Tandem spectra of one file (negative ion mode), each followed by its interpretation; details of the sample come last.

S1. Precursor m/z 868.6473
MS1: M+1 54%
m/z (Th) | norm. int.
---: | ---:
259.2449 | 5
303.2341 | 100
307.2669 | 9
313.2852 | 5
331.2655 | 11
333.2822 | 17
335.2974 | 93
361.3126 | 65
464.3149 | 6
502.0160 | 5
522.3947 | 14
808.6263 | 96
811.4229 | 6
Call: Likely formula C48H90NO7P ([M+HCOO]-, ion C49H91NO9P-). Likely class: Glycerophospholipids. Confidence 0.89. It comes off at 755 s. CE 25.
Peaks: m/z 303.2341 C20H31O2-; m/z 331.2655 C22H35O2-; m/z 335.2974 C22H39O2-; m/z 361.3126 C24H41O2-; m/z 464.3149 C23H47NO6P-; m/z 522.3947 C27H57NO6P-; m/z 808.6263 C47H87NO7P-

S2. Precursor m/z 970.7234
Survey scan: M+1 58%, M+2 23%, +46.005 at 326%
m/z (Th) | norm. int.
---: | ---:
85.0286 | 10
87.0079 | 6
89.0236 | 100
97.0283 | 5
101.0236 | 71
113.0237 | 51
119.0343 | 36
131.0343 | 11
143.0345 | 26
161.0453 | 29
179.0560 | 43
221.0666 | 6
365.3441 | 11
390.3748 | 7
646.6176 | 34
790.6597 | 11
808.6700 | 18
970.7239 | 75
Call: Ion formula C54H100NO13-; adduct and structure open. It comes off at 756 s. CE 25.

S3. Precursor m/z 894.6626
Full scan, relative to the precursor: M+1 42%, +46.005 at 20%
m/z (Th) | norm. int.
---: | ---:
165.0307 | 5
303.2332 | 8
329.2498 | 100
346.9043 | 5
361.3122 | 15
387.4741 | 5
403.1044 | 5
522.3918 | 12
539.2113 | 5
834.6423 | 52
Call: A weak lead: PC O-42:5, C50H92NO7P, [M+HCOO]-. Confidence 0.85. It comes off at 757 s. CE 25.
Peaks: m/z 303.2332 C20H31O2-; m/z 329.2498 C22H33O2-; m/z 361.3122 C24H41O2-; m/z 834.6423 C49H89NO7P-

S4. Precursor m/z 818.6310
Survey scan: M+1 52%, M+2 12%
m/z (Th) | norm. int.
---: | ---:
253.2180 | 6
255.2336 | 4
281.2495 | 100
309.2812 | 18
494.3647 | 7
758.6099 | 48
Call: A weak lead: PC O-36:1, C44H88NO7P, [M+HCOO]-. Confidence 0.61. It comes off at 758 s. CE 25.
Peaks: m/z 253.2180 C16H29O2-; m/z 281.2495 C18H33O2-; m/z 309.2812 C20H37O2-; m/z 758.6099 C43H85NO7P-

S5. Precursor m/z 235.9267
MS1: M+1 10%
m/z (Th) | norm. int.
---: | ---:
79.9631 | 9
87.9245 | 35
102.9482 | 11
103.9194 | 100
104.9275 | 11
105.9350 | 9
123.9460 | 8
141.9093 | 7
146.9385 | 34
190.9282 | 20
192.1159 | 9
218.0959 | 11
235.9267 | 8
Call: Likely inorganic or metal-containing ion. Confidence 0.80. It comes off at 758 s. CE 25.

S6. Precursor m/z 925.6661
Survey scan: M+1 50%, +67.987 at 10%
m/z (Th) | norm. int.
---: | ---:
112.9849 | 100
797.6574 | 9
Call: Ion formula C49H95N2NaO10P-; adduct and structure open. Another ion of the same compound would help confirm this. It comes off at 758 s. CE 25.

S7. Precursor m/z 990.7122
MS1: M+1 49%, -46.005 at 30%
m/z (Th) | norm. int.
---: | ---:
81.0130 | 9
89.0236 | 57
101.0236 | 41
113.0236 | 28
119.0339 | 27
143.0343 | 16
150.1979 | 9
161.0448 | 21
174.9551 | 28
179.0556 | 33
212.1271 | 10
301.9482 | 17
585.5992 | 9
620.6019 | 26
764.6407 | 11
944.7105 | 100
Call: Best ion formula, uncertain: C53H100NO15-. Another ion of the same compound would help confirm this. It comes off at 758 s. CE 25.

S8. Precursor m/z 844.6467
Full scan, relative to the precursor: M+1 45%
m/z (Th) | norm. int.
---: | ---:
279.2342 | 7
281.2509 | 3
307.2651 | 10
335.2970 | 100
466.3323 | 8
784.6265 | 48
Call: A weak lead: PC O-38:2, C46H90NO7P, [M+HCOO]-. Confidence 0.62. It comes off at 759 s. CE 25.
Peaks: m/z 279.2342 C18H31O2-; m/z 307.2651 C20H35O2-; m/z 335.2970 C22H39O2-; m/z 466.3323 C23H49NO6P-; m/z 784.6265 C45H87NO7P-

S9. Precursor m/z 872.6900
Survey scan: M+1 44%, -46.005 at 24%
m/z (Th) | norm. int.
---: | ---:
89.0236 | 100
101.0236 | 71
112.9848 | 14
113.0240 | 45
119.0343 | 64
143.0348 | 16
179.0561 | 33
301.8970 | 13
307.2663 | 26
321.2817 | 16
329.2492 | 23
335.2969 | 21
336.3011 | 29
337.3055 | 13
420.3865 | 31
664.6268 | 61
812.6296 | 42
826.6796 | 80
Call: Ion formula C49H94NO11-; adduct and structure open. Confidence 0.91. It comes off at 759 s. CE 25.
Peaks: m/z 113.0240 C5H5O3-; m/z 143.0348 C6H7O4-; m/z 179.0561 C6H11O6-; m/z 321.2817 C21H37O2-; m/z 329.2492 C22H33O2-; m/z 335.2969 C22H39O2-; m/z 420.3865 C27H50NO2-; m/z 664.6268 C42H82NO4-; m/z 812.6296 C46H86NO10-; m/z 826.6796 C48H92NO9-

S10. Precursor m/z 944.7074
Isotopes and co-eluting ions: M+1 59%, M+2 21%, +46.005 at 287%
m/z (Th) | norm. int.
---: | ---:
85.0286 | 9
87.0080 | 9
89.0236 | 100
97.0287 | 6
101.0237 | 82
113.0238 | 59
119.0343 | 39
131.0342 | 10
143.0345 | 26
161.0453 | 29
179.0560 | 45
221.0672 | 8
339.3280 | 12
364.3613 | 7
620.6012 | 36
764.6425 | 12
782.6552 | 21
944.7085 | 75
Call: Best ion formula, uncertain: C52H98NO13-. Confidence 0.80. It comes off at 761 s. CE 25.
Peaks: m/z 113.0238 C5H5O3-; m/z 143.0345 C6H7O4-; m/z 161.0453 C6H9O5-; m/z 179.0560 C6H11O6-; m/z 221.0672 C8H13O7-; m/z 339.3280 C22H43O2-; m/z 620.6012 C40H78NO3-; m/z 764.6425 C46H86NO7-; m/z 782.6552 C46H88NO8-; m/z 944.7085 C52H98NO13- precursor

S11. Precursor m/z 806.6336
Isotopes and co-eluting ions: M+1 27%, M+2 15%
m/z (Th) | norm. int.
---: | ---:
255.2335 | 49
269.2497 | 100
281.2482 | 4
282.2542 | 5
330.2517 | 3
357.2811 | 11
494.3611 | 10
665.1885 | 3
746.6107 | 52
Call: A weak lead: PC O-35:0, C43H88NO7P, [M+HCOO]-. Confidence 0.59. It comes off at 762 s. CE 25.
Peaks: m/z 255.2335 C16H31O2-; m/z 269.2497 C17H33O2-; m/z 357.2811 C24H37O2-; m/z 746.6107 C42H85NO7P-

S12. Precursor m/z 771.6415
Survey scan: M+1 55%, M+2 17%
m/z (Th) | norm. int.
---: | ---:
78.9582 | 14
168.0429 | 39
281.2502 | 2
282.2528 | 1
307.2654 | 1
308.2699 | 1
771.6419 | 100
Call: Likely formula C44H89N2O6P ([M-H]-, ion C44H88N2O6P-). Likely class: Sphingolipids. Confidence 0.83. It comes off at 762 s. CE 25.
Peaks: m/z 168.0429 C4H11NO4P-; m/z 281.2502 C18H33O2-; m/z 771.6419 C44H88N2O6P- precursor

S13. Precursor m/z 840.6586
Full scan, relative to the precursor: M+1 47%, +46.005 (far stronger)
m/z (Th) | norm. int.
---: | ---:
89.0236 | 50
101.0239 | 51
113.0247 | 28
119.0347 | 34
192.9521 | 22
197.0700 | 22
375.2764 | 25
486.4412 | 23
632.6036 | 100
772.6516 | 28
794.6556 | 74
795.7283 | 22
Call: Ion formula C48H90NO10-; adduct and structure open. It comes off at 764 s. CE 25.

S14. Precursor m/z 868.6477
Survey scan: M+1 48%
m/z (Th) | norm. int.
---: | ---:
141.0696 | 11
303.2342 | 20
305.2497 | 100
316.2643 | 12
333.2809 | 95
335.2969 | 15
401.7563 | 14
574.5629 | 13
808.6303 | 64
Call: Likely formula C48H90NO7P ([M+HCOO]-, ion C49H91NO9P-). A better scan would help confirm this. Confidence 0.87. It comes off at 764 s. CE 25.
Peaks: m/z 141.0696 C4H14O3P-; m/z 303.2342 C20H31O2-; m/z 305.2497 C20H33O2-; m/z 333.2809 C22H37O2-; m/z 335.2969 C22H39O2-

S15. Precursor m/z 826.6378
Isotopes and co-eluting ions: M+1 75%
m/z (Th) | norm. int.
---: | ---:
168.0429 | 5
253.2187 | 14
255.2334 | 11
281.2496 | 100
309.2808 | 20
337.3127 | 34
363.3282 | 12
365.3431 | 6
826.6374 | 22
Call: Best ion formula, uncertain: C47H89NO8P-. Likely class: Glycerophospholipids. Confidence 0.85. It comes off at 764 s. CE 25.
Peaks: m/z 168.0429 C4H11NO4P-; m/z 253.2187 C16H29O2-; m/z 255.2334 C16H31O2-; m/z 281.2496 C18H33O2-; m/z 309.2808 C20H37O2-; m/z 337.3127 C22H41O2-; m/z 363.3282 C24H43O2-; m/z 365.3431 C24H45O2-; m/z 826.6374 C47H89NO8P- precursor

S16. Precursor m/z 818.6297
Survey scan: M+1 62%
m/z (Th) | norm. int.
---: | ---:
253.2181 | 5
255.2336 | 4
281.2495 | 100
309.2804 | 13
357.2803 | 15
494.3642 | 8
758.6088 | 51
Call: A weak lead: PC O-36:1, C44H88NO7P, [M+HCOO]-. Confidence 0.61. It comes off at 764 s. CE 25.
Peaks: m/z 253.2181 C16H29O2-; m/z 255.2336 C16H31O2-; m/z 281.2495 C18H33O2-; m/z 309.2804 C20H37O2-; m/z 357.2803 C24H37O2-; m/z 494.3642 C25H53NO6P-; m/z 758.6088 C43H85NO7P-

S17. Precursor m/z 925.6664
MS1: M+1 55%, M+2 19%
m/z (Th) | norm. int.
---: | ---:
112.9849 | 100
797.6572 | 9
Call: Ion formula C49H95N2NaO10P-; adduct and structure open. Another ion of the same compound would help confirm this. It comes off at 765 s. CE 25.

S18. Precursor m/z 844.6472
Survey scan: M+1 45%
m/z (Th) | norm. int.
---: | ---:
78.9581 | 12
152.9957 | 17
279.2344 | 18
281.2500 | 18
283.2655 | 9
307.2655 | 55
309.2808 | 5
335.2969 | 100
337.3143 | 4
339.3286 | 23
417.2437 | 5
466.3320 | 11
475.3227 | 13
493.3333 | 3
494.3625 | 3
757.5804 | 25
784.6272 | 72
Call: A weak lead: PC O-38:2, C46H90NO7P, [M+HCOO]-. Confidence 0.63. It comes off at 766 s. CE 25.
Peaks: m/z 152.9957 C3H6O5P-; m/z 279.2344 C18H31O2-; m/z 281.2500 C18H33O2-; m/z 283.2655 C18H35O2-; m/z 307.2655 C20H35O2-; m/z 309.2808 C20H37O2-; m/z 335.2969 C22H39O2-; m/z 339.3286 C22H43O2-; m/z 417.2437 C28H33O3-; m/z 466.3320 C23H49NO6P-; m/z 757.5804 C46H80NO5P-•; m/z 784.6272 C45H87NO7P-

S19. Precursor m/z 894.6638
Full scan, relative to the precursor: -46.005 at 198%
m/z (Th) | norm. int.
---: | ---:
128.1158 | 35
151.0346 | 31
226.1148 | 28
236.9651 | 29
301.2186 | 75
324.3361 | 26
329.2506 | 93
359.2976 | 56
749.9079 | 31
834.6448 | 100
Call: Ion formula C51H93NO9P-; adduct and structure open. A better scan would help confirm this. It comes off at 766 s. CE 25.

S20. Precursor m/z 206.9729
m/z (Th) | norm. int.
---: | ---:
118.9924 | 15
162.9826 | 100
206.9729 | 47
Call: Likely inorganic or metal-containing ion. A better scan would help confirm this. Confidence 0.78. It comes off at 767 s. CE 25.

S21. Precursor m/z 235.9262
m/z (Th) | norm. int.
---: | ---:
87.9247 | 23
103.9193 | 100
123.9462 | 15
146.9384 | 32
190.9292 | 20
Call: Likely inorganic or metal-containing ion. Confidence 0.80. It comes off at 767 s. CE 25.

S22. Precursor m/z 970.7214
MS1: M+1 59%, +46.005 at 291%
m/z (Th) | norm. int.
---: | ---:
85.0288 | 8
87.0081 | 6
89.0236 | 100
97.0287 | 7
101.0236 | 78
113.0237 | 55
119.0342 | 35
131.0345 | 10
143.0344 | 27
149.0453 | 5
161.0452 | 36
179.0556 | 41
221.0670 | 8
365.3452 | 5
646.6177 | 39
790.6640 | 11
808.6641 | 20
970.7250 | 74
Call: Ion formula C54H100NO13-; adduct and structure open. It comes off at 769 s. CE 25.

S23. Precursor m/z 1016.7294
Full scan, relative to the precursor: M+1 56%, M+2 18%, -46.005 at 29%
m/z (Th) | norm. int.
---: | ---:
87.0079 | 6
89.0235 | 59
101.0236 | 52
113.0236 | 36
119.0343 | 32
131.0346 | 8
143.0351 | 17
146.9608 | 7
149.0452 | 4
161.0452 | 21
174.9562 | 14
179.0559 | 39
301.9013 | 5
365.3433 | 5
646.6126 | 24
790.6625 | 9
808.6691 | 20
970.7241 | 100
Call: Ion formula C55H102NO15-; adduct and structure open. It comes off at 770 s. CE 25.

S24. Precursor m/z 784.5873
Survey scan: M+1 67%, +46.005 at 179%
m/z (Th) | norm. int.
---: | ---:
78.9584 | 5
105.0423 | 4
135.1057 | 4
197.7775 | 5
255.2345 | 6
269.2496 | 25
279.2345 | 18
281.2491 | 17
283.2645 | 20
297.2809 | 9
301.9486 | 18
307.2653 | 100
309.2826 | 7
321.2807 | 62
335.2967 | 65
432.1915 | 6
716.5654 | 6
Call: Best ion formula, uncertain: C44H83NO8P-. It comes off at 770 s. CE 25.
Peaks: m/z 78.9584 O3P-; m/z 255.2345 C16H31O2-; m/z 269.2496 C17H33O2-; m/z 279.2345 C18H31O2-; m/z 281.2491 C18H33O2-; m/z 283.2645 C18H35O2-; m/z 297.2809 C19H37O2-; m/z 307.2653 C20H35O2-; m/z 321.2807 C21H37O2-; m/z 335.2967 C22H39O2-

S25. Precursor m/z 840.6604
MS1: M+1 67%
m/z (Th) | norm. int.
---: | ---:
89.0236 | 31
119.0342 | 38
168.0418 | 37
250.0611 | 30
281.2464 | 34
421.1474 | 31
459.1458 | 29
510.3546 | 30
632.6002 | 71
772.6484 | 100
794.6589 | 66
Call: Best ion formula, uncertain: C48H90NO10-. It comes off at 771 s. CE 25.

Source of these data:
Sample origin: Homo sapiens
MS platform: ABI Sciex 6600 TripleTOF
Preparation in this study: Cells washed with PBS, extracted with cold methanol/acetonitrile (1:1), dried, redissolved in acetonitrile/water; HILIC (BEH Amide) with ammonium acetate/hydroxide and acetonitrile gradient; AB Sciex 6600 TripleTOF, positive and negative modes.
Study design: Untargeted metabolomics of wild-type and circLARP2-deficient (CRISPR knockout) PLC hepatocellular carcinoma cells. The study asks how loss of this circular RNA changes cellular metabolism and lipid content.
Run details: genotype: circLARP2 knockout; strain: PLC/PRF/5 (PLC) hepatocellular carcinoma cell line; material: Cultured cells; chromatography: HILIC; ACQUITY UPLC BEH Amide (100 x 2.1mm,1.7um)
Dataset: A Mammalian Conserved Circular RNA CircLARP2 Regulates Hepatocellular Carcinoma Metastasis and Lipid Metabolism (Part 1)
